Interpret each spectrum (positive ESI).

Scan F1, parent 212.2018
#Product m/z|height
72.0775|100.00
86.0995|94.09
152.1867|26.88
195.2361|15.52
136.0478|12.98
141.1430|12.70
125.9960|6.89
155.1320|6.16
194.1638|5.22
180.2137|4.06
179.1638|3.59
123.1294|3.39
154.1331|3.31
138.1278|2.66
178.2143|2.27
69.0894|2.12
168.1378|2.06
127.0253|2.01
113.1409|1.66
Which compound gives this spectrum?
Best ion formula, uncertain: C13H26NO+. This scan alone may not settle the call. Some main peaks are unassigned, so the spectrum may be mixed. RT 31.2 min.

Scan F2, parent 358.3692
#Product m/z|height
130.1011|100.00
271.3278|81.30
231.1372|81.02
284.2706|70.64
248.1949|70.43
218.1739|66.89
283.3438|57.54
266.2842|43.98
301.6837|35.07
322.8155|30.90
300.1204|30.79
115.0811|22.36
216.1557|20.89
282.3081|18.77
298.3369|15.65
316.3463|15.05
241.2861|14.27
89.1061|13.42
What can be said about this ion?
Best ion formula, uncertain: C22H48NO2+. RT 31.2 min.

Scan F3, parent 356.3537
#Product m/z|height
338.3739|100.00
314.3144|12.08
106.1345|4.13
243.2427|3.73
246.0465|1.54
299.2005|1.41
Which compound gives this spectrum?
Composition C22H46NO2+; not identified further. Some main peaks are unassigned, so the spectrum may be mixed. RT 31.2 min.

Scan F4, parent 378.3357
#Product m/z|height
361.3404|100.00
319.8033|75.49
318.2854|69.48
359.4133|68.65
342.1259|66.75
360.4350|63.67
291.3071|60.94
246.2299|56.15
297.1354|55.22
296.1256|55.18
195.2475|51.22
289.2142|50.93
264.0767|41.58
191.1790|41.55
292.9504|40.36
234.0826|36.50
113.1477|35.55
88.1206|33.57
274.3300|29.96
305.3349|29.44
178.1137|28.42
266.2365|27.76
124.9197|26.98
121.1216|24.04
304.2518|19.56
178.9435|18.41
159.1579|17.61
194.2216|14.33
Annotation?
Composition C22H45NNaO2+; not identified further. This ion alone may not settle the call. Some main peaks are unassigned, so the spectrum may be mixed. RT 31.1 min.

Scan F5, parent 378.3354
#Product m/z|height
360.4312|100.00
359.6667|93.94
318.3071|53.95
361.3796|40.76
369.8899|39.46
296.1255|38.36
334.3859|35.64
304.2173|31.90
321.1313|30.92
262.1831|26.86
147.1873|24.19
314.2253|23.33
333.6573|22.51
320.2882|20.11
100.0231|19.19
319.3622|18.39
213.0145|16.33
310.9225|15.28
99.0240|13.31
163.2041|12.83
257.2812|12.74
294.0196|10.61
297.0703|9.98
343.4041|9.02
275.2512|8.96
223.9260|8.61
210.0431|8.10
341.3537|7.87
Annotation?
Best ion formula, uncertain: C22H45NNaO2+. This ion alone may not settle the call. Some main peaks are unassigned, so the spectrum may be mixed. RT 31.0 min.

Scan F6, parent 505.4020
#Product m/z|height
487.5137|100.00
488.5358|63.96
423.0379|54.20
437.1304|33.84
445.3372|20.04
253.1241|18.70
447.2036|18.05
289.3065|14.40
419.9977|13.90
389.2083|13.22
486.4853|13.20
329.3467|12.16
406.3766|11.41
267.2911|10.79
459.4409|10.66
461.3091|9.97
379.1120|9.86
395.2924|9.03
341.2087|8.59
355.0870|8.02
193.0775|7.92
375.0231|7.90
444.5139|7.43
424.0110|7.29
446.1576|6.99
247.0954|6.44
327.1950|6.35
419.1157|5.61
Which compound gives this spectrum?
Best ion formula, uncertain: C30H53N2O4+. This scan alone may not settle the call. Some main peaks are unassigned, so the spectrum may be mixed. RT 31.2 min.

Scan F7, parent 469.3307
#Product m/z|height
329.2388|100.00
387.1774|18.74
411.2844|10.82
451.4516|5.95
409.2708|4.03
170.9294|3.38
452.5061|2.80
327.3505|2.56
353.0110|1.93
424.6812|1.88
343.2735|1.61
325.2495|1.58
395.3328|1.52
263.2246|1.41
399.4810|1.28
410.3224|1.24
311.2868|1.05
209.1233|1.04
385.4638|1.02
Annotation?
Best ion formula, uncertain: C28H46NaO4+. This scan alone may not settle the call. Some main peaks are unassigned, so the spectrum may be mixed. RT 31.1 min.

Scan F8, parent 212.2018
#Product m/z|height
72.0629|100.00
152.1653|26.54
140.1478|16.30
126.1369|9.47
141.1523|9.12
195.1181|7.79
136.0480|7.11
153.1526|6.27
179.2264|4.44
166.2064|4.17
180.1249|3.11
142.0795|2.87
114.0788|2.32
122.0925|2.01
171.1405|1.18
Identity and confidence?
Best ion formula, uncertain: C13H26NO+. This scan alone may not settle the call. Some main peaks are unassigned, so the spectrum may be mixed. RT 31.1 min.

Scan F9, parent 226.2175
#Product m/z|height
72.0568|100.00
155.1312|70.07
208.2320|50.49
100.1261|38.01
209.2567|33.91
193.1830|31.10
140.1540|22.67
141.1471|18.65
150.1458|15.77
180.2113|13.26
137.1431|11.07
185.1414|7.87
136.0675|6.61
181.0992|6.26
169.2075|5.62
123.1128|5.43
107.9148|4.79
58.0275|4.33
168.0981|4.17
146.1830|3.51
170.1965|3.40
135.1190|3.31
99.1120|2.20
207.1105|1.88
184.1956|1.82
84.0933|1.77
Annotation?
Best ion formula, uncertain: C14H28NO+. RT 31.1 min.

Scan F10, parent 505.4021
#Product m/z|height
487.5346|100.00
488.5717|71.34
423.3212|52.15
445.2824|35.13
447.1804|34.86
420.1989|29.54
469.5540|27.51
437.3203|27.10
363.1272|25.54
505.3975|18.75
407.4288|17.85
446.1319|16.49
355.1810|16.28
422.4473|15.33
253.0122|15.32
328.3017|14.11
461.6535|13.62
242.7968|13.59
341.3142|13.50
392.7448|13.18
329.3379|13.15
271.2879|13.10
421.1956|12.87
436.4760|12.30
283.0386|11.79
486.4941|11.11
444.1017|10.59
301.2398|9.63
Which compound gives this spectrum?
Best ion formula, uncertain: C30H53N2O4+. This scan alone may not settle the call. Some main peaks are unassigned, so the spectrum may be mixed. RT 31.0 min.

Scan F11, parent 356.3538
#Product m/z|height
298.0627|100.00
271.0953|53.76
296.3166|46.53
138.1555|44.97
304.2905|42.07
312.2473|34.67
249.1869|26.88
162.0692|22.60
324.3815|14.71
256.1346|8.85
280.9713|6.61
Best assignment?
Best ion formula, uncertain: C22H46NO2+. Some main peaks are unassigned, so the spectrum may be mixed. RT 31.0 min.

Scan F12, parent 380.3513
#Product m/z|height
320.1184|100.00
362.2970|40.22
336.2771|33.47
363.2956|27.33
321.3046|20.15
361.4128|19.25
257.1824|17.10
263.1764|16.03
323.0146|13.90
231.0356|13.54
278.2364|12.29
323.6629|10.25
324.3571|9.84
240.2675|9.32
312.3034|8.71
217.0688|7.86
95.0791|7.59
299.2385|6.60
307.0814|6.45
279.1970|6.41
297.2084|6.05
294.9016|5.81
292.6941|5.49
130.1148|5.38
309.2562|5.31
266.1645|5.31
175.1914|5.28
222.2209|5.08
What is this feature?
Best ion formula, uncertain: C22H47NNaO2+. This ion alone may not settle the call. Some main peaks are unassigned, so the spectrum may be mixed. RT 31.0 min.

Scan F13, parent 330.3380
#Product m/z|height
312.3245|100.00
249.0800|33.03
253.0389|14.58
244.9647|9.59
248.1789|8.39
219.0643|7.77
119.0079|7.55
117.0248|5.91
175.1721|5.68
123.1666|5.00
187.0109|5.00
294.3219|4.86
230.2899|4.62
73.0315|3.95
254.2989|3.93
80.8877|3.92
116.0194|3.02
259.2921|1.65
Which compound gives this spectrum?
Best ion formula, uncertain: C20H44NO2+. RT 31.1 min.

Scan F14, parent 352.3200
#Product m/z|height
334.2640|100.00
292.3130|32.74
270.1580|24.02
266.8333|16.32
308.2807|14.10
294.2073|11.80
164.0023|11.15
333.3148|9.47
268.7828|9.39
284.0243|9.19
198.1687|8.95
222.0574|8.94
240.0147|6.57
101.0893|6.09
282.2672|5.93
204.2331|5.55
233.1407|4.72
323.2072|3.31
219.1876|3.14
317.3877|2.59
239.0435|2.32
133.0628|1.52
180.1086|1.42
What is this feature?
Best ion formula, uncertain: C20H43NNaO2+. This ion alone may not settle the call. Some main peaks are unassigned, so the spectrum may be mixed. RT 31.0 min.

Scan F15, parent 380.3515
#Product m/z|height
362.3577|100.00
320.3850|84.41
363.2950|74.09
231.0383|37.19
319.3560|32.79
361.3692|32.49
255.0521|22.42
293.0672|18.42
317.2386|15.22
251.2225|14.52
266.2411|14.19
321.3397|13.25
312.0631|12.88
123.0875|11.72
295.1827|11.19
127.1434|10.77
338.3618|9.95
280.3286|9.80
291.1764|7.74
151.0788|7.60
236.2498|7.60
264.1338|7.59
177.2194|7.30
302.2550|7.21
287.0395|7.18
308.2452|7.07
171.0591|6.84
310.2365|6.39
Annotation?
Best ion formula, uncertain: C22H47NNaO2+. This ion alone may not settle the call. Some main peaks are unassigned, so the spectrum may be mixed. RT 31.2 min.

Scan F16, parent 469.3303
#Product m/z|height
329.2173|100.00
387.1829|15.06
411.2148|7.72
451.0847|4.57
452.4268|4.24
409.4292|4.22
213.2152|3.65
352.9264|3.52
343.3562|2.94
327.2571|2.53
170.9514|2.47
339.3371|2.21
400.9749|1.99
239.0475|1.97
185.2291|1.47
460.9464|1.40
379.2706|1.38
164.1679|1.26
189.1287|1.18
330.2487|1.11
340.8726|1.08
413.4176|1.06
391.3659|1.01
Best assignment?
Best ion formula, uncertain: C28H46NaO4+. This scan alone may not settle the call. Some main peaks are unassigned, so the spectrum may be mixed. RT 31.0 min.

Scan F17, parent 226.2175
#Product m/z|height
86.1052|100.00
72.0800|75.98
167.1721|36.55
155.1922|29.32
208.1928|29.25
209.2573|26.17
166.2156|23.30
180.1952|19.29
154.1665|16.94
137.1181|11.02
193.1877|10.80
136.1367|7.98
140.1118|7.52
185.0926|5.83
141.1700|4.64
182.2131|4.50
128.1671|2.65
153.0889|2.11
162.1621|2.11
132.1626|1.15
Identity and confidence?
Best ion formula, uncertain: C14H28NO+. This scan alone may not settle the call. Some main peaks are unassigned, so the spectrum may be mixed. RT 31.2 min.

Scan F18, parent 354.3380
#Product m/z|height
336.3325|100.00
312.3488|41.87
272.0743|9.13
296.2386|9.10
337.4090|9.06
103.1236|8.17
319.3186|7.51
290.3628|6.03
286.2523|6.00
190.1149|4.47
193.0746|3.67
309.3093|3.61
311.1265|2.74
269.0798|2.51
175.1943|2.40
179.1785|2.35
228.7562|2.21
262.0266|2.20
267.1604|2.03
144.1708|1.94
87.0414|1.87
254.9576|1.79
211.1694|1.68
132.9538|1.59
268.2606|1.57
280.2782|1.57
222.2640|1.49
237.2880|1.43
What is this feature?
Best ion formula, uncertain: C22H44NO2+. RT 31.1 min.

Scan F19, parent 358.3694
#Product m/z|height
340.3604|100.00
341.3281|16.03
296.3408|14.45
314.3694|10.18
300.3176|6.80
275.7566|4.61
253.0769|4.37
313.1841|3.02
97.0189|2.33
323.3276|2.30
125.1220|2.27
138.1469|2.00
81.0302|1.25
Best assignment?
Composition C22H48NO2+; not identified further. This scan alone may not settle the call. RT 31.0 min.

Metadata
Organism: Homo sapiens
Mass spectrometer: LTQ Orbitrap Velos
Material: cells
Strain: HEK293T
Time: 48 h
Data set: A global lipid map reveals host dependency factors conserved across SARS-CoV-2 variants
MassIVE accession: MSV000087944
